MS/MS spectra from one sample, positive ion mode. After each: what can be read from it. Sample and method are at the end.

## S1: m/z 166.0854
91.0528 (83) [C7H7+] | 93.0674 (52) | 102.0449 (74) | 103.0530 (999) [C8H7+] | 104.0556 (60) |
107.0461 (26) | 118.0618 (68) | 119.0724 (51) | 120.0794 (899) [C8H10N+] | 121.0824 (133)
What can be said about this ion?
[M+H]+ of C9H11NO2; best candidate, uncertain: Phenylalanine, NC(Cc1ccccc1)C(=O)O. Confidence 0.67. Retention 53 s.
Chance of each structure for C9H11NO2 [M+H]+: Phenylalanine, NC(Cc1ccccc1)C(=O)O: 0.67; not listed: 0.33

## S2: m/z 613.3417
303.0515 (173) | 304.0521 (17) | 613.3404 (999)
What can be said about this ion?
Ion formula C26H54NaO14+; adduct and structure open. Another ion of the same compound would help confirm this. Retention 241 s.

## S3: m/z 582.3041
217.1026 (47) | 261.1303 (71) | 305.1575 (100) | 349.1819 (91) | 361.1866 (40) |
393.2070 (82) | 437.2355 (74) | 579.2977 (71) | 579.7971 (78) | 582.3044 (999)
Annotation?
Tentative formulas, best first: C33H44NO8+ (73% of fragment height). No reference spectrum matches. Retention 265 s.

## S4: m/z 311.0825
108.0433 (339) [C6H6NO+] | 141.0529 (64) | 154.0605 (110) [C6H8N3O2+] | 156.0107 (302) [C6H6NO2S+] | 156.0764 (999) [C6H10N3O2+] |
157.0792 (65) | 173.0578 (82) | 218.0227 (92) [C6H8N3O4S+] | 245.1025 (114) [C12H13N4O2+] | 311.0818 (168) [C12H15N4O4S+ precursor]
Annotation?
Likely Sulfadimethoxine, COc1cc(NS(=O)(=O)c2ccc(N)cc2)nc(OC)n1 (C12H14N4O4S, [M+H]+). Confidence 0.79. Retention 282 s.
Chance of each structure for C12H14N4O4S [M+H]+: Sulfadimethoxine, COc1cc(NS(=O)(=O)c2ccc(N)cc2)nc(OC)n1: 0.79; sulphamoprine, COc1cc(OC)nc(NS(=O)(=O)c2ccc(N)cc2)n1: 0.09; Sulfadoxine, COc1ncnc(NS(=O)(=O)c2ccc(N)cc2)c1OC: 0.05; not listed: 0.07

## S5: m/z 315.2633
95.0839 (25) | 137.1323 (20) | 155.1419 (142) [C10H19O+] | 212.2008 (999) [C13H26NO+] | 213.2043 (124)
Identity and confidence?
[M+H]+ of C17H34N2O3; best candidate, uncertain: 2-[3-(decanoylamino)propyl-dimethylazaniumyl]acetate, CCCCCCCCCC(=O)NCCC[N+](C)(C)CC(=O)[O-]. Confidence 0.54. Retention 322 s.
Chance of each structure for C17H34N2O3 [M+H]+: 2-[3-(decanoylamino)propyl-dimethylazaniumyl]acetate, CCCCCCCCCC(=O)NCCC[N+](C)(C)CC(=O)[O-]: 0.54; not listed: 0.46

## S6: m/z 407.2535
101.0581 (73) [C5H9O2+] | 111.0433 (71) [C6H7O2+] | 121.0381 (193) [C6H5N2O+] | 121.0986 (49) [C4H13N2O2+] | 122.0437 (34) |
135.1170 (39) | 139.0489 (999) [C6H7N2O2+] | 140.0527 (153) | 205.1940 (47) [C15H25+] | 407.2520 (424) [C22H35N2O5+ precursor]
Identity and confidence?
Ion formula probably C22H35N2O5+. Confidence 0.60. Retention 362 s.

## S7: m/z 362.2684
126.0535 (63) | 183.1740 (63) [C12H23O+] | 240.2317 (999) [C15H30NO+] | 241.2351 (93) | 262.2142 (321) |
288.1843 (51) | 307.2724 (591) | 314.1971 (65) | 337.2554 (64) | 355.2643 (76)
What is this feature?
Ion formula probably C20H37NNaO3+. Another ion of the same compound would help confirm this. Confidence 0.79. Retention 372 s.

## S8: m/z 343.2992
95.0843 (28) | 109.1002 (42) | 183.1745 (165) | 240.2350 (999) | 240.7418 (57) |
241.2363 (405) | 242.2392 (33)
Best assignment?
Ion formula C19H39N2O3+; adduct and structure open. Another ion of the same compound would help confirm this. Some main peaks are unassigned, so the spectrum may be mixed. Retention 373 s.

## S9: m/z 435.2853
111.0787 (83) [C7H11O+] | 121.0385 (255) [C6H5N2O+] | 122.0415 (55) | 139.0493 (999) [C6H7N2O2+] | 140.0504 (108) |
141.1244 (82) | 149.1274 (77) [C6H17N2O2+] | 417.2707 (61) [C24H37N2O4+] | 418.2781 (73) | 435.2849 (748) [C24H39N2O5+ precursor]
Identity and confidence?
Ion C24H39N2O5+, likely [M+H]+ of C24H38N2O5; structure open. Confidence 0.81. Retention 390 s.
Chance of each structure for C24H38N2O5 [M+H]+: O=C(O)CCCCCCCCCCCCCCCCC(=O)Nc1ncccc1C(=O)O (in silico): 0.11; not listed: 0.89

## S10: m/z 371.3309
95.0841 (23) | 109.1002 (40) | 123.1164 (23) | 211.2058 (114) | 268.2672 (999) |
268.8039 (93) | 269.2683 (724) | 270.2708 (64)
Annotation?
Ion formula probably C21H43N2O3+. Some main peaks are unassigned, so the spectrum may be mixed. Retention 417 s.

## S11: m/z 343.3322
254.2432 (27) | 255.2312 (63) [C16H31O2+] | 256.2398 (27) | 282.2796 (999) [C18H36NO+] | 283.2815 (187) |
326.3048 (120) [C20H40NO2+] | 327.3130 (32) | 343.3292 (22) [C20H43N2O2+ precursor]
Best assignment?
Ion C20H43N2O2+, likely [M+H]+ of C20H42N2O2; structure open. Confidence 0.99. Retention 457 s.
Chance of each structure for C20H42N2O2 [M+H]+: N-[2-(2-hydroxyethylamino)ethyl]hexadecanamide, CCCCCCCCCCCCCCCC(=O)NCCNCCO: 0.30; CCCCCCCCCCCCCCCC(=O)N(CCN)CCO (in silico): 0.09; not listed: 0.61

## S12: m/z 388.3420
132.1001 (598) [C6H14NO2+] | 149.0247 (52) | 150.1127 (75) [C6H16NO3+] | 283.2621 (999) [C18H35O2+] | 284.2650 (279) |
388.3396 (303) [C22H46NO4+ precursor]
Identity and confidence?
[M+H]+ of C22H45NO4; probably 2-[bis(2-hydroxyethyl)amino]ethyl hexadecanoate, CCCCCCCCCCCCCCCC(=O)OCCN(CCO)CCO or a near isomer. Class: Fatty Acyls. Confidence 0.71. Retention 483 s.
Chance of each structure for C22H45NO4 [M+H]+: 2-[bis(2-hydroxyethyl)amino]ethyl hexadecanoate, CCCCCCCCCCCCCCCC(=O)OCCN(CCO)CCO: 0.71; not listed: 0.29

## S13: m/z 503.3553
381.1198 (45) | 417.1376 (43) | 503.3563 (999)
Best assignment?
Ion formula probably C27H51O8+. Another ion of the same compound would help confirm this. Retention 493 s.

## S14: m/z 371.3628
283.2627 (435) [C18H35O2+] | 284.2665 (90) | 310.3104 (999) [C20H40NO+] | 311.3126 (169) | 312.3174 (46) |
354.3376 (116) [C22H44NO2+] | 355.3375 (42) | 371.3617 (30) [C22H47N2O2+ precursor]
What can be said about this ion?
Ion C22H47N2O2+, likely [M+H]+ of C22H46N2O2; structure open. Confidence 0.99. Retention 499 s.
Chance of each structure for C22H46N2O2 [M+H]+: N-[2-(2-hydroxyethylamino)ethyl]octadecanamide, CCCCCCCCCCCCCCCCCC(=O)NCCNCCO: 0.30; N-(2-aminoethyl)-N-(2-hydroxyethyl)octadecanamide, CCCCCCCCCCCCCCCCCC(=O)N(CCN)CCO: 0.03; not listed: 0.67

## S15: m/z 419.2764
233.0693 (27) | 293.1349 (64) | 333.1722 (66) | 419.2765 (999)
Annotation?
Ion formula probably C23H40NaO5+. Retention 510 s.

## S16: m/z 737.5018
133.0845 (9) [C6H13O3+] | 383.1909 (10) [C16H31O10+] | 737.5016 (999) [C36H74NaO13+ precursor]
Annotation?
[M+Na]+ of C36H74O13; a weak lead is CCCCCCCCCCCCOCCOCCOCCOCCOCCOCCOCCOCCOCCOCCOCCOCCO or something close to it. This scan alone may not settle the call. Confidence 0.63. Retention 514 s.
Chance of each structure for C36H74O13 [M+Na]+: CCCCCCCCCCCCOCCOCCOCCOCCOCCOCCOCCOCCOCCOCCOCCOCCO: 0.63; not listed: 0.37

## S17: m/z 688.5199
133.0848 (999) [C6H13O3+] | 169.1947 (226) [C12H25+] | 175.0956 (124) [C8H15O4+] | 177.1120 (739) | 213.2206 (171) [C14H29O+] |
221.1376 (145) [C10H21O5+] | 257.2466 (288) [C16H33O2+] | 301.2727 (195) [C18H37O3+] | 671.4923 (325) [C34H71O12+] | 688.5203 (324) [C34H74NO12+ precursor]
What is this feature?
[M+NH4]+ of C34H70O12; a weak lead is CCCCCCCCCCCCOCCOCCOCCOCCOCCOCCOCCOCCOCCOCCOCCO or something close to it. Class: Organooxygen compounds. Confidence 0.61. Retention 515 s.
Chance of each structure for C34H70O12 [M+NH4]+: CCCCCCCCCCCCOCCOCCOCCOCCOCCOCCOCCOCCOCCOCCOCCO: 0.61; not listed: 0.39

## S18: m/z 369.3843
324.3268 (999) [C21H42NO+] | 325.3293 (192) | 326.3312 (24) | 369.3839 (178) [C23H49N2O+ precursor]
Best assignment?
[M+H]+ of C23H48N2O; probably Stearamidopropyl dimethylamine, CCCCCCCCCCCCCCCCCC(=O)NCCCN(C)C or a near isomer. Class: Fatty Acyls. Confidence 0.80. Retention 516 s.
Chance of each structure for C23H48N2O [M+H]+: Stearamidopropyl dimethylamine, CCCCCCCCCCCCCCCCCC(=O)NCCCN(C)C: 0.80; not listed: 0.20

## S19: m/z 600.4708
133.0850 (999) [C6H13O3+] | 169.1950 (279) [C12H25+] | 177.1117 (950) | 213.2196 (225) [C14H29O+] | 221.1380 (180) [C10H21O5+] |
257.2463 (273) [C16H33O2+] | 415.2564 (164) [C18H39O10+] | 583.4423 (373) [C30H63O10+] | 584.4438 (149) | 600.4655 (146) [C30H66NO10+ precursor]
Annotation?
[M+NH4]+ of C30H62O10; a weak lead is Polidocanol, CCCCCCCCCCCCOCCOCCOCCOCCOCCOCCOCCOCCOCCO or something close to it. Class: Organooxygen compounds. Confidence 0.58. Retention 518 s.
Chance of each structure for C30H62O10 [M+NH4]+: Polidocanol, CCCCCCCCCCCCOCCOCCOCCOCCOCCOCCOCCOCCOCCO: 0.58; not listed: 0.42

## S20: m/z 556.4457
133.0856 (999) [C6H13O3+] | 169.1949 (283) [C12H25+] | 177.1108 (772) | 213.2210 (222) [C14H29O+] | 221.1395 (133) [C10H21O5+] |
257.2468 (224) [C16H33O2+] | 301.2744 (165) [C18H37O3+] | 371.2290 (277) [C16H35O9+] | 539.4181 (285) [C28H59O9+] | 540.4199 (190)
What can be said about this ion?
[M+NH4]+ of C28H58O9; a weak lead is Octaethylene glycol monododecyl ether, CCCCCCCCCCCCOCCOCCOCCOCCOCCOCCOCCOCCO or something close to it. Class: Organooxygen compounds. Confidence 0.60. Retention 520 s.
Chance of each structure for C28H58O9 [M+NH4]+: Octaethylene glycol monododecyl ether, CCCCCCCCCCCCOCCOCCOCCOCCOCCOCCOCCOCCO: 0.60; not listed: 0.40

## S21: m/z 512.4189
133.0857 (999) [C6H13O3+] | 134.0896 (148) | 169.1944 (355) [C12H25+] | 177.1115 (851) | 213.2205 (249) [C14H29O+] |
221.1381 (245) [C10H21O5+] | 257.2460 (221) [C16H33O2+] | 327.2041 (396) [C14H31O8+] | 495.3895 (368) [C26H55O8+] | 496.3922 (189)
Annotation?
[M+NH4]+ of C26H54O8; a weak lead is Dodecylheptaglycol, CCCCCCCCCCCCOCCOCCOCCOCCOCCOCCOCCO or something close to it. Class: Organooxygen compounds. Confidence 0.64. Retention 521 s.
Chance of each structure for C26H54O8 [M+NH4]+: Dodecylheptaglycol, CCCCCCCCCCCCOCCOCCOCCOCCOCCOCCOCCO: 0.64; not listed: 0.36

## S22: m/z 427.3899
324.3263 (999) [C21H42NO+] | 325.3289 (217)
Identity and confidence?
[M+H]+ of C25H50N2O3; a weak lead is carboxymethyl-dimethyl-[3-(octadecanoylamino)propyl]azanium, CCCCCCCCCCCCCCCCCC(=O)NCCC[N+](C)(C)CC(=O)[O-] or something close to it. Confidence 0.69. Retention 522 s.
Chance of each structure for C25H50N2O3 [M+H]+: carboxymethyl-dimethyl-[3-(octadecanoylamino)propyl]azanium, CCCCCCCCCCCCCCCCCC(=O)NCCC[N+](C)(C)CC(=O)[O-]: 0.69; CC(C)CCCCCCCCCCCCCCC(=O)NCCC[N+](C)(C)CC(=O)[O-]: 0.06; not listed: 0.25

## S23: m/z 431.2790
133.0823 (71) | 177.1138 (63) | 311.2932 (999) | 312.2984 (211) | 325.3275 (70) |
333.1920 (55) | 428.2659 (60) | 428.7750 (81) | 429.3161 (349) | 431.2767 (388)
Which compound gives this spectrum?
Ion formula C26H39O5+; adduct and structure open. This scan alone may not settle the call. Retention 536 s.

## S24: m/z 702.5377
133.0849 (999) [C6H13O3+] | 177.1115 (794) | 183.2096 (209) [C13H27+] | 184.2124 (147) | 221.1373 (224) [C10H21O5+] |
265.1648 (138) [C12H25O6+] | 503.3008 (167) [C22H47O12+] | 685.5067 (400) [C35H73O12+] | 686.5142 (146) | 702.5304 (422) [C35H76NO12+ precursor]
What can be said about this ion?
Ion C35H76NO12+, likely [M+NH4]+ of C35H72O12; structure open. Class: Organooxygen compounds. Confidence 0.79. Retention 543 s.
Chance of each structure for C35H72O12 [M+NH4]+: CCCCCCCCCCCCCOCCOCCOCCOCCOCCOCCOCCOCCOCCOCCOCCO: 0.32; CC(C)CCCCCCCCCCOCCOCCOCCOCCOCCOCCOCCOCCOCCOCCOCCO: 0.04; not listed: 0.64

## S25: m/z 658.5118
133.0853 (999) [C6H13O3+] | 177.1119 (852) | 183.2106 (205) [C13H27+] | 221.1379 (263) [C10H21O5+] | 271.2644 (174) [C17H35O2+] |
315.2882 (180) [C19H39O3+] | 459.2782 (195) [C20H43O11+] | 641.4841 (271) [C33H69O11+] | 642.4861 (167) | 658.5065 (332) [C33H72NO11+ precursor]
What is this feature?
[M+NH4]+ of C33H68O11; a weak lead is C13-Alcohol-10-ethoxylate, CCCCCCCCCCCCCOCCOCCOCCOCCOCCOCCOCCOCCOCCOCCO or something close to it. Class: Organooxygen compounds. Confidence 0.52. Retention 544 s.
Chance of each structure for C33H68O11 [M+NH4]+: C13-Alcohol-10-ethoxylate, CCCCCCCCCCCCCOCCOCCOCCOCCOCCOCCOCCOCCOCCOCCO: 0.41; CC(C)CCCCCCCCCCOCCOCCOCCOCCOCCOCCOCCOCCOCCOCCO: 0.04; not listed: 0.55

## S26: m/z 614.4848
133.0859 (999) [C6H13O3+] | 177.1125 (934) | 183.2093 (413) [C13H27+] | 221.1377 (243) [C10H21O5+] | 271.2636 (330) [C17H35O2+] |
315.2921 (196) | 415.2549 (336) [C18H39O10+] | 597.4565 (374) [C31H65O10+] | 598.4634 (177) | 614.4841 (215) [C31H68NO10+ precursor]
What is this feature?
[M+NH4]+ of C31H64O10; a weak lead is CCCCCCCCCCCCCOCCOCCOCCOCCOCCOCCOCCOCCOCCO or something close to it. Class: Organooxygen compounds. Confidence 0.51. Retention 544 s.
Chance of each structure for C31H64O10 [M+NH4]+: CCCCCCCCCCCCCOCCOCCOCCOCCOCCOCCOCCOCCOCCO: 0.37; CC(C)CCCCCCCCCCOCCOCCOCCOCCOCCOCCOCCOCCOCCO: 0.06; CCCCCCCCCCC(C)COCCOCCOCCOCCOCCOCCOCCOCCOCCO: 0.04; not listed: 0.53

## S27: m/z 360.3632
91.0526 (208) [C7H7+] | 268.2994 (999) [C18H38N+] | 269.3046 (174) | 360.3622 (897) [C25H46N+ precursor]
Best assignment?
[M]+ of C25H46N; probably Cetalkonium, CCCCCCCCCCCCCCCC[N+](C)(C)Cc1ccccc1 or a near isomer. Confidence 0.83. Retention 548 s.
Chance of each structure for C25H46N [M]+: Cetalkonium, CCCCCCCCCCCCCCCC[N+](C)(C)Cc1ccccc1: 0.83; not listed: 0.17

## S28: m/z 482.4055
133.0851 (999) | 134.0903 (133) | 177.1114 (653) | 183.2107 (154) [C13H27+] | 195.1211 (118) [C8H19O5+] |
239.1489 (134) [C10H23O6+] | 283.1748 (453) [C12H27O7+] | 284.1791 (121) | 421.3544 (107) [C23H49O6+] | 465.3771 (271) [C25H53O7+]
Best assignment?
Ion C25H56NO7+, likely [M+NH4]+ of C25H52O7; structure open. Confidence 0.86. Retention 551 s.
Chance of each structure for C25H52O7 [M+NH4]+: CCCCCCCCCCCCCOCCOCCOCCOCCOCCOCCO: 0.24; CCCCCCCCCCCC(C)OCCOCCOCCOCCOCCOCCO (in silico): 0.08; not listed: 0.68

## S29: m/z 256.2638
102.0897 (113) [C5H12NO+] | 200.1970 (51) | 256.2632 (999) [C16H34NO+ precursor]
Which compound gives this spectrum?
Ion C16H34NO+, likely [M+H]+ of C16H33NO; structure open. Class: Fatty Acyls. This scan alone may not settle the call. Confidence 0.93. Retention 567 s.
Chance of each structure for C16H33NO [M+H]+: N-methylpentadecanamide, CCCCCCCCCCCCCCC(=O)NC: 0.11; N,N-dimethyltetradecanamide, CCCCCCCCCCCCCC(=O)N(C)C: 0.10; not listed: 0.79

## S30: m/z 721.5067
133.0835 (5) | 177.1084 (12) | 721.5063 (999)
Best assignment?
Ion formula C36H74NaO12+; adduct and structure open. Another ion of the same compound would help confirm this. Retention 568 s.

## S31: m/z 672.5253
133.0853 (999) [C6H13O3+] | 177.1113 (871) | 197.2250 (176) [C14H29+] | 221.1376 (311) [C10H21O5+] | 285.2790 (371) [C18H37O2+] |
329.3044 (283) [C20H41O3+] | 459.2777 (185) [C20H43O11+] | 655.4946 (333) [C34H71O11+] | 656.4971 (128) | 672.5253 (350) [C34H74NO11+ precursor]
What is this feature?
[M+NH4]+ of C34H70O11; a weak lead is CCCCCCCCCCCCCCOCCOCCOCCOCCOCCOCCOCCOCCOCCOCCO or something close to it. Class: Organooxygen compounds. Confidence 0.52. Retention 570 s.
Chance of each structure for C34H70O11 [M+NH4]+: CCCCCCCCCCCCCCOCCOCCOCCOCCOCCOCCOCCOCCOCCOCCO: 0.52; not listed: 0.48

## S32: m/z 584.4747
133.0849 (999) [C6H13O3+] | 177.1117 (761) | 197.2254 (132) [C14H29+] | 221.1387 (148) [C10H21O5+] | 285.2787 (251) [C18H37O2+] |
329.3040 (136) | 371.2271 (228) [C16H35O9+] | 567.4455 (290) [C30H63O9+] | 568.4477 (131) | 584.4705 (152) [C30H66NO9+ precursor]
What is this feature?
[M+NH4]+ of C30H62O9; a weak lead is CCCCCCCCCCCCCCOCCOCCOCCOCCOCCOCCOCCOCCO or something close to it. Class: Organooxygen compounds. Confidence 0.52. Retention 575 s.
Chance of each structure for C30H62O9 [M+NH4]+: CCCCCCCCCCCCCCOCCOCCOCCOCCOCCOCCOCCOCCO: 0.52; not listed: 0.48

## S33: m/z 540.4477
133.0851 (999) | 177.1120 (675) | 197.2268 (187) [C14H29+] | 221.1382 (147) | 239.1483 (137) [C10H23O6+] |
285.2784 (174) [C18H37O2+] | 327.2011 (343) [C14H31O8+] | 329.3055 (135) | 523.4208 (304) [C28H59O8+] | 524.4262 (156)
Best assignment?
Ion C28H62NO8+, likely [M+NH4]+ of C28H58O8; structure open. Class: Organooxygen compounds. This scan alone may not settle the call. Confidence 0.84. Retention 576 s.
Chance of each structure for C28H58O8 [M+NH4]+: CCCCCCCCCCCCCCOCCOCCOCCOCCOCCOCCOCCO: 0.36; not listed: 0.64

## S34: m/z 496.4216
133.0852 (999) | 177.1121 (629) | 178.1140 (110) | 195.1225 (117) [C8H19O5+] | 197.2229 (105) |
239.1483 (168) [C10H23O6+] | 283.1740 (507) [C12H27O7+] | 284.1803 (80) | 285.2778 (204) | 479.3926 (221) [C26H55O7+]
What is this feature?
Ion C26H58NO7+, likely [M+NH4]+ of C26H54O7; structure open. Class: Organooxygen compounds. This scan alone may not settle the call. Confidence 0.89. Retention 579 s.
Chance of each structure for C26H54O7 [M+NH4]+: 3,6,9,12,15,18-Hexaoxadotriacontan-1-ol, CCCCCCCCCCCCCCOCCOCCOCCOCCOCCOCCO: 0.42; not listed: 0.58

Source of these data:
Study organism: Homo sapiens
Acquired on: maXis
Material: child mattress dust
Health: asthma
Project: Mattress Dust
Tags: asthma
Repository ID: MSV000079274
